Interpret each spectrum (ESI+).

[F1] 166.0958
84.0452:4 <C4H6NO+ (C4H6N2 lost)>, 84.0813:3 <C5H10N+ (C3H2N2O lost)>, 85.0390:3 <C3H5N2O+ (C5H7N lost)>, 120.9788:3,
124.0866:60 <C6H10N3+ (C2H2O lost)>, 125.0777:13, 148.0846:5, 166.0973:100 <C8H12N3O+ precursor>
Call: Ion C8H12N3O+, likely [M+H]+ of C8H11N3O; structure open. It comes off at 10.0 min.
Candidates for C8H11N3O [M+H]+, with the chance of each: CC(=O)Nc1ccc(C)c(N)n1 (in silico), p=0.08; CC(=O)Nc1cc(C)cc(N)n1 (in silico), p=0.04; CC(=O)Nc1nc(N)ccc1C (in silico), p=0.03; something else, p=0.85

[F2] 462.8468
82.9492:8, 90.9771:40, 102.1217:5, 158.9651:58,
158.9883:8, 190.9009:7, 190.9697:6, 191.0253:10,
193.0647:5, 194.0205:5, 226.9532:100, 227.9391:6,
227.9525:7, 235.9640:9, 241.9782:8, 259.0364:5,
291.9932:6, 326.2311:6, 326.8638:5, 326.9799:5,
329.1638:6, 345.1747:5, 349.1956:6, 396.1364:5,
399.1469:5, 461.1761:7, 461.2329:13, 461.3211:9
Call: Likely inorganic or metal-containing ion. This scan alone may not settle the call. It comes off at 9.9 min.

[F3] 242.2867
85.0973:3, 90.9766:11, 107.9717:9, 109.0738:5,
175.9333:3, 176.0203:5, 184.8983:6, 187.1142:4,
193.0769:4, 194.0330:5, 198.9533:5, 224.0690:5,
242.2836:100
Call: Ion formula probably C16H36N+. This scan alone may not settle the call. It comes off at 9.9 min.

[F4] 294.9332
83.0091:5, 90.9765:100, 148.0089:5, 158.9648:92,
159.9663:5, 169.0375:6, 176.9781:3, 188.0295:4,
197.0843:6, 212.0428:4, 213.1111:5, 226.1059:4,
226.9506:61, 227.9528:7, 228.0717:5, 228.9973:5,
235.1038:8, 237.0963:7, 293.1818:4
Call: Likely inorganic or metal-containing ion. It comes off at 10.0 min.

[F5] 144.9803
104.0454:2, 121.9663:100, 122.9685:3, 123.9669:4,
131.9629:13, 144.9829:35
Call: Likely inorganic or metal-containing ion. This scan alone may not settle the call. It comes off at 10.0 min.

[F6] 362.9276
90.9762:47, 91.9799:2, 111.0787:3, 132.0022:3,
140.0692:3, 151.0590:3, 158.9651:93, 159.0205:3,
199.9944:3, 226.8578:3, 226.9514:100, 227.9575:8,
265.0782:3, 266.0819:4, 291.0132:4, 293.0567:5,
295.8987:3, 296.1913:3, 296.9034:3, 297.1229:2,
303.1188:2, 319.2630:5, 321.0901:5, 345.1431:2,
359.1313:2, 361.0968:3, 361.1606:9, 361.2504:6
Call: Likely inorganic or metal-containing ion. It comes off at 9.8 min.

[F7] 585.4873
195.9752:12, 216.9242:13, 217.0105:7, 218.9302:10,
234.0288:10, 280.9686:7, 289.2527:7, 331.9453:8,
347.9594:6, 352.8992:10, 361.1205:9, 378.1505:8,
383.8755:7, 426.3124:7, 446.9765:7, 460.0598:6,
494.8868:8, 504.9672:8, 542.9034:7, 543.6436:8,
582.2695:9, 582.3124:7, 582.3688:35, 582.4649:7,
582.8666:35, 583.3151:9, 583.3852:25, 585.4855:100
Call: Ion formula probably C36H66NaO4+. This scan alone may not settle the call. Some main peaks are unassigned, so the spectrum may be mixed. It comes off at 10.1 min.

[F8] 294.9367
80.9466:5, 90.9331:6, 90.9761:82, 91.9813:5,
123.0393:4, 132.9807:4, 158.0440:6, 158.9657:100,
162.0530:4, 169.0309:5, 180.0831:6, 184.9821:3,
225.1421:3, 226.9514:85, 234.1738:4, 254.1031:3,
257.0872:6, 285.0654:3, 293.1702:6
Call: Reads as salt cluster ion (C4O4F6Na3+). It comes off at 10.0 min.

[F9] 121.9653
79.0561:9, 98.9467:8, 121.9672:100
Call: Likely inorganic or metal-containing ion. This scan alone may not settle the call. It comes off at 9.8 min.

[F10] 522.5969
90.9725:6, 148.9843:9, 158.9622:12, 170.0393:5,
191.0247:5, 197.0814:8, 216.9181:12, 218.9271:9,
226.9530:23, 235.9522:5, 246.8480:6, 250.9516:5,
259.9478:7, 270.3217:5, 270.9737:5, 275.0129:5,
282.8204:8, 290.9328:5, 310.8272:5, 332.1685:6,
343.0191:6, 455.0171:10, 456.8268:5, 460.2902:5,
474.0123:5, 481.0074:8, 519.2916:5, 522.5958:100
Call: Ion formula probably C36H76N+. This scan alone may not settle the call. It comes off at 10.1 min.

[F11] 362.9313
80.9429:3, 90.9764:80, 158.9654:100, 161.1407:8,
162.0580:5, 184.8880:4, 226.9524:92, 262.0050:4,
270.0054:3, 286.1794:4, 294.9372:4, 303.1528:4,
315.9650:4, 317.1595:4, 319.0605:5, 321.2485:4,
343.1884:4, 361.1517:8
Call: Reads as salt cluster ion (C2H9O10SNa6+). It comes off at 10.1 min.

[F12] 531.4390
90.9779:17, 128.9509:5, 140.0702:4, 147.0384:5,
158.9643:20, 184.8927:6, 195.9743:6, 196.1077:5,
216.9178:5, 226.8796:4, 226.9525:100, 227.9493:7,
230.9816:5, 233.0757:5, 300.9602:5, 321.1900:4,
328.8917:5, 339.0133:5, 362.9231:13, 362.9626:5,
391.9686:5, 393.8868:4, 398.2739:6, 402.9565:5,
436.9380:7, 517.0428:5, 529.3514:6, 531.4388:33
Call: Ion formula probably C32H60NaO4+. This ion alone may not settle the call. Some main peaks are unassigned, so the spectrum may be mixed. It comes off at 10.1 min.

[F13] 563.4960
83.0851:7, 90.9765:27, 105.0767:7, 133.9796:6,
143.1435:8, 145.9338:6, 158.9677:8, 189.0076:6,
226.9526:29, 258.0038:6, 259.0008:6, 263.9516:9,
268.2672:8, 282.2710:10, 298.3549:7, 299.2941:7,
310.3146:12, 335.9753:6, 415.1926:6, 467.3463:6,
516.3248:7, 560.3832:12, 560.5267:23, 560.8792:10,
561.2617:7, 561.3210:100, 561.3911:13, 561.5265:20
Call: Low-mass fragments fit 83.0851 C6H11+. No confident formula. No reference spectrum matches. It comes off at 10.1 min.

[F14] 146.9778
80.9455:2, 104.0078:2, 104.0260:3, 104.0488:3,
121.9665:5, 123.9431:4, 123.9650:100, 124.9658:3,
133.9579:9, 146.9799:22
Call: Likely inorganic or metal-containing ion. It comes off at 9.8 min.

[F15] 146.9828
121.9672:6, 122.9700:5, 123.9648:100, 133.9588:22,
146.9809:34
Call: Likely inorganic or metal-containing ion. It comes off at 9.9 min.

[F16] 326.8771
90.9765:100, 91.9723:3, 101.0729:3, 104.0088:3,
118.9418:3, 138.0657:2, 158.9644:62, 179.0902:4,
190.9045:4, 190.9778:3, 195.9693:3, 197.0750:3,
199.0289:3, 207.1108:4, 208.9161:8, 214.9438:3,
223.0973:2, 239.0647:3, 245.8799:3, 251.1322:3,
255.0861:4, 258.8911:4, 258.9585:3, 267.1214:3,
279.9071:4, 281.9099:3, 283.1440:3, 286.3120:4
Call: Likely inorganic or metal-containing ion. It comes off at 9.8 min.

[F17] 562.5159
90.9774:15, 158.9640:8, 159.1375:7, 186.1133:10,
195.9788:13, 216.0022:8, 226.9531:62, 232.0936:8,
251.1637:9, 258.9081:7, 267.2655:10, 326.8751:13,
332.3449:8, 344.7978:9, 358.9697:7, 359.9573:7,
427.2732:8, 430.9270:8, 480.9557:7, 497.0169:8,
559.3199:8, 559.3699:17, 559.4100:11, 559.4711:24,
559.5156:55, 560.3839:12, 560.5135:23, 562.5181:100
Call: Ion formula probably C36H68NO3+. This scan alone may not settle the call. Some main peaks are unassigned, so the spectrum may be mixed. It comes off at 10.0 min.

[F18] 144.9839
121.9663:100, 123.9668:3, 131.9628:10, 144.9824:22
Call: Ion formula probably C5H2N2NaS+. This scan alone may not settle the call. Some main peaks are unassigned, so the spectrum may be mixed. It comes off at 10.1 min.

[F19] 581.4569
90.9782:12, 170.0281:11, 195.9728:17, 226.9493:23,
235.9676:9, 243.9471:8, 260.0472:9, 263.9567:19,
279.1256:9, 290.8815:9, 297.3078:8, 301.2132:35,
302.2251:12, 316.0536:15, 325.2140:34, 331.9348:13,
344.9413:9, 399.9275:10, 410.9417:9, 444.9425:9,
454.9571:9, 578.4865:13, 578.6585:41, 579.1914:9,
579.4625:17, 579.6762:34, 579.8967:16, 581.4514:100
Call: Ion formula probably C36H62NaO4+. This scan alone may not settle the call. It comes off at 10.2 min.

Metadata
Source: Homo sapiens
Acquired on: impact
Study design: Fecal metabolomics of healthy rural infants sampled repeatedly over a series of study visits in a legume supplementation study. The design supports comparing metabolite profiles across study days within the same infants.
Time: day 2
Method: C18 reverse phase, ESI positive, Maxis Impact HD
Clinical group: healthy
Extract: ethanol-water (9:1)
Material: feces
Data set: Malawi Legume Study
MassIVE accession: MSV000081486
